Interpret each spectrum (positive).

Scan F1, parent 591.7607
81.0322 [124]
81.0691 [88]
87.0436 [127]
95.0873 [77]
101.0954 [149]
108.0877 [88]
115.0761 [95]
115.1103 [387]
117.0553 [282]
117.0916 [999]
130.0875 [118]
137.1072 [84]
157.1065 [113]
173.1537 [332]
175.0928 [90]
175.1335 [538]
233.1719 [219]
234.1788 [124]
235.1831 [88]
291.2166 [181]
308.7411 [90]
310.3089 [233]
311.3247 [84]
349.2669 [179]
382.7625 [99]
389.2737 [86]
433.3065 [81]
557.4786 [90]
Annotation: Fragments with one fitting formula: 173.1537 C10H21O2+, 137.1072 C8H13N2+, 117.0916 C6H13O2+, 117.0553 C5H9O3+, 87.0436 C4H7O2+, 81.0691 C6H9+. No confident formula. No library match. RT 8.7 min.

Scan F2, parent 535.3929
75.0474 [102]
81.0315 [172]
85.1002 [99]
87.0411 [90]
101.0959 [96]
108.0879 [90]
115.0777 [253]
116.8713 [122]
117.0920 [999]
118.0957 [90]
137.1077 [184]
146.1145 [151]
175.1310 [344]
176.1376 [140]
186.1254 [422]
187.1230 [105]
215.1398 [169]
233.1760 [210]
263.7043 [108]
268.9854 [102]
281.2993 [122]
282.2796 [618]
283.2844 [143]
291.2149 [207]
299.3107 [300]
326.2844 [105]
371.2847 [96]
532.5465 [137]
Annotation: Fragments with one fitting formula: 137.1077 C8H13N2+, 85.1002 C6H13+. No confident formula. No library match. RT 8.6 min.

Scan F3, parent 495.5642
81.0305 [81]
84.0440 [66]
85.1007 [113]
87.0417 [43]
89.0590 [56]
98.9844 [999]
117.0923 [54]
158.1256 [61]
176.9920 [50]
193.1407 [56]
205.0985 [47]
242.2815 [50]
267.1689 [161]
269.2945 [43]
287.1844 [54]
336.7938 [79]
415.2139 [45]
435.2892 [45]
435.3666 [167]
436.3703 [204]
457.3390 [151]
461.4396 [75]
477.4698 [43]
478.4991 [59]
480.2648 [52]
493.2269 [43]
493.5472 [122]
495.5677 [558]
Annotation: Fragments with one fitting formula: 89.0590 C4H9O2+, 85.1007 C6H13+, 84.0440 C4H6NO+. No confident formula. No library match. RT 9.0 min.

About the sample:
Organism: Homo sapiens
Acquired on: maXis impact HD
Extract: 90% ethanol-water
Material: stool (fecal swab)
Method: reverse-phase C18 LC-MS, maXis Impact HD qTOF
Dataset: American Gut Phase 1 - Metabolomics
Keywords: human, stool, fecal, metabolome
Accession: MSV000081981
